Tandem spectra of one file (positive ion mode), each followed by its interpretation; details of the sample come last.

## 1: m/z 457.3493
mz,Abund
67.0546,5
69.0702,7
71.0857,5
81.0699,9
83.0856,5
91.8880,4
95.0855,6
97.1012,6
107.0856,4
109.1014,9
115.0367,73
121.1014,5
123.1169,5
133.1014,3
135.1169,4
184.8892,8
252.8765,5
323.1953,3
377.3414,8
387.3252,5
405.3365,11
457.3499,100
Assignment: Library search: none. Formula: undetermined. By mass alone: 135.1169 C10H15+, 123.1169 C9H15+, 121.1014 C9H13+, 109.1014 C8H13+, 107.0856 C8H11+, 97.1012 C7H13+, 95.0855 C7H11+, 83.0856 C6H11+, 81.0699 C6H9+, 71.0857 C5H11+, 69.0702 C5H9+, 67.0546 C5H7+. Retention time: 379 s.

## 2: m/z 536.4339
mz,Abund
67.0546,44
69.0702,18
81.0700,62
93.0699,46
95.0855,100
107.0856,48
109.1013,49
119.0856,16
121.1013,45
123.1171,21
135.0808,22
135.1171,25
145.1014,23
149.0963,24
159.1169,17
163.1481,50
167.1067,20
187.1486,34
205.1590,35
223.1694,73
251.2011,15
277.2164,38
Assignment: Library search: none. Formula candidates: C29H62NO5S+ (100% of fragment height). By mass alone: 163.1481 C12H19+, 159.1169 C12H15+, 149.0963 C10H13O+, 145.1014 C11H13+, 135.1171 C10H15+, 135.0808 C9H11O+, 123.1171 C9H15+, 121.1013 C9H13+, 119.0856 C9H11+, 109.1013 C8H13+, 107.0856 C8H11+, 95.0855 C7H11+, 93.0699 C7H9+, 81.0700 C6H9+, 69.0702 C5H9+, 67.0546 C5H7+. Retention time: 379 s.

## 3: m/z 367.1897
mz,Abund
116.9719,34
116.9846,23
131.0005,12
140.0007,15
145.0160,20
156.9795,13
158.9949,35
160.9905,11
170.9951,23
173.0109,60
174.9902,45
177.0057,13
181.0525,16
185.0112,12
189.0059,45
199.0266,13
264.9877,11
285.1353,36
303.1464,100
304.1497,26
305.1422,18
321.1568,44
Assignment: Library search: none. Formula: undetermined. Retention time: 380 s.

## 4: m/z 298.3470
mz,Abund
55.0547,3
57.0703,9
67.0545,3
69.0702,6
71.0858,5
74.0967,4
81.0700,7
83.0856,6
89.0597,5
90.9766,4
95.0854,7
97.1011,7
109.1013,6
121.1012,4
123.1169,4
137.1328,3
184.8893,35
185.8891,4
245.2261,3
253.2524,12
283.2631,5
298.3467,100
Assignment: Ion formula probably C20H44N+. Retention time: 383 s.

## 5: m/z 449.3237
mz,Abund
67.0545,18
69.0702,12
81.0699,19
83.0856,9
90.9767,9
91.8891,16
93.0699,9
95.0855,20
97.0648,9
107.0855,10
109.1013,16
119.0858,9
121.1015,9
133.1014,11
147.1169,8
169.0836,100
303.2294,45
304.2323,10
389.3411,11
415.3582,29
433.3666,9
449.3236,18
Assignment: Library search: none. Formula: undetermined. By mass alone: 147.1169 C11H15+, 133.1014 C10H13+, 121.1015 C9H13+, 119.0858 C9H11+, 109.1013 C8H13+, 107.0855 C8H11+, 97.0648 C6H9O+, 95.0855 C7H11+, 93.0699 C7H9+, 83.0856 C6H11+, 81.0699 C6H9+, 69.0702 C5H9+, 67.0545 C5H7+. Retention time: 387 s.

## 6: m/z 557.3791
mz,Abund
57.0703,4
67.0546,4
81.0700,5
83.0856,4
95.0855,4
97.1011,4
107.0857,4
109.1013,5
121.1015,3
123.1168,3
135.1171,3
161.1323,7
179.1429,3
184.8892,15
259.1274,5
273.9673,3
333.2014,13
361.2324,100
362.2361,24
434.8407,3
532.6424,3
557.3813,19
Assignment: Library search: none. Formula: undetermined. By mass alone: 161.1323 C12H17+, 109.1013 C8H13+. Retention time: 391 s.

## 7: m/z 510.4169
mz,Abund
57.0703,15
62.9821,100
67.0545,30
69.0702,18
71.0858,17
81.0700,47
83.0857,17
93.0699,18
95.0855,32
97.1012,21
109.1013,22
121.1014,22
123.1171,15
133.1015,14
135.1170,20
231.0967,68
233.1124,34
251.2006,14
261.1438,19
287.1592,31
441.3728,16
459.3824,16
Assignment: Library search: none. Formula: undetermined. By mass alone: 135.1170 C10H15+, 133.1015 C10H13+, 123.1171 C9H15+, 121.1014 C9H13+, 109.1013 C8H13+, 97.1012 C7H13+, 95.0855 C7H11+, 93.0699 C7H9+, 83.0857 C6H11+, 81.0700 C6H9+, 71.0858 C5H11+, 69.0702 C5H9+, 67.0545 C5H7+, 57.0703 C4H9+. Retention time: 408 s.

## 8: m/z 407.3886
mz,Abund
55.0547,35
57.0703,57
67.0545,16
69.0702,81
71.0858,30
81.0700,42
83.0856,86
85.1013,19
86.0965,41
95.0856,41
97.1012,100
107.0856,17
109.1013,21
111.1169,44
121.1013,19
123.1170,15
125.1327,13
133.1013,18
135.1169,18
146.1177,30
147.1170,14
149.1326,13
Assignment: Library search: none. Formula: undetermined. By mass alone: 149.1326 C11H17+, 147.1170 C11H15+, 146.1177 C7H16NO2+, 135.1169 C10H15+, 133.1013 C10H13+, 125.1327 C9H17+, 123.1170 C9H15+, 121.1013 C9H13+, 111.1169 C8H15+, 109.1013 C8H13+, 107.0856 C8H11+, 97.1012 C7H13+, 95.0856 C7H11+, 86.0965 C5H12N+, 85.1013 C6H13+, 83.0856 C6H11+, 81.0700 C6H9+, 71.0858 C5H11+, 69.0702 C5H9+, 67.0545 C5H7+, 57.0703 C4H9+, 55.0547 C4H7+. Retention time: 421 s.

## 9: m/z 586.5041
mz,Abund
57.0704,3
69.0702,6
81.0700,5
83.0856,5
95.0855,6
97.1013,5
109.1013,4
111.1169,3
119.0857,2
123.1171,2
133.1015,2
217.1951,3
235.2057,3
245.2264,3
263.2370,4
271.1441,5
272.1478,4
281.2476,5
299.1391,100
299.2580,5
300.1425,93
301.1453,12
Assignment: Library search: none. Formula: undetermined. By mass alone: 97.1013 C7H13+, 95.0855 C7H11+, 83.0856 C6H11+, 69.0702 C5H9+. Retention time: 436 s.

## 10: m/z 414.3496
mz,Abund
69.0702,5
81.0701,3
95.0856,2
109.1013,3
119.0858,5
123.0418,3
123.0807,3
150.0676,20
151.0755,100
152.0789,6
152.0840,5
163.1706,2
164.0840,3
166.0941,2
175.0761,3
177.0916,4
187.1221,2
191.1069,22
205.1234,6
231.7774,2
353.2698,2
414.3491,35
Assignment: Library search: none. Formula candidates: C24H49NO2P+ (80% of fragment height). By mass alone: 151.0755 C9H11O2+. Retention time: 472 s.

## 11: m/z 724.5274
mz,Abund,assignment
67.0545,48,C5H7+
69.0702,24,C5H9+
79.0544,56,C6H7+
81.0701,45,C6H9+
83.0857,21,C6H11+
86.0965,23,C5H12N+
91.0543,43,C7H7+
91.8900,22,
93.0700,53,C7H9+
95.0856,56,C7H11+
105.0699,28,C8H9+
107.0855,29,C8H11+
117.0701,22,C9H9+
119.0858,43,C9H11+
121.1015,29,C9H13+
131.0858,21,C10H11+
133.1016,27,C10H13+
146.9821,19,
266.2846,35,C18H36N+
361.2739,100,C23H37O3+
362.2776,37,
364.2612,56,C18H39NO4P+
Assignment: Ion formula probably C41H75NO7P+. Likely class: Glycerophospholipids. This scan alone may not settle the call. (p = 0.88). Retention time: 496 s.

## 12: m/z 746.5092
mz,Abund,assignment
67.0546,24,C5H7+
69.0702,20,C5H9+
71.0860,10,C5H11+
79.0544,25,C6H7+
81.0701,36,C6H9+
83.0857,11,C6H11+
91.0543,14,C7H7+
93.0699,29,C7H9+
95.0856,32,C7H11+
97.1013,10,C7H13+
105.0699,13,C8H9+
107.0856,14,C8H11+
117.0701,10,C9H9+
120.9664,100,
133.1014,9,C10H13+
145.9980,15,C2H6NNaO3P+
164.0082,66,C2H8NNaO4P+
184.0735,31,
266.2838,11,C18H36N+
385.2741,20,C25H37O3+
463.2223,9,C23H37NaO6P+
627.2632,9,
Assignment: Ion formula probably C41H74NNaO7P+. Likely class: Glycerophospholipids. This scan alone may not settle the call. (p = 0.85). Retention time: 496 s.

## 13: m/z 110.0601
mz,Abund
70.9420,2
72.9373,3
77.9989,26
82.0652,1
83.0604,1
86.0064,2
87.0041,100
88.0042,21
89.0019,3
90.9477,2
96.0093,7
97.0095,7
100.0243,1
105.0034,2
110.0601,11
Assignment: The ion is C6H8NO+. This scan alone may not settle the call. Some main peaks are unassigned, so the spectrum may be mixed. Retention time: 591 s.

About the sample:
Organism: Homo sapiens
Instrument: Q Exactive
Study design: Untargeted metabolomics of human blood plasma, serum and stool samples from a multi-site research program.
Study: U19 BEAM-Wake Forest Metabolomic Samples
Tags: Serum, Plasma, Fecal
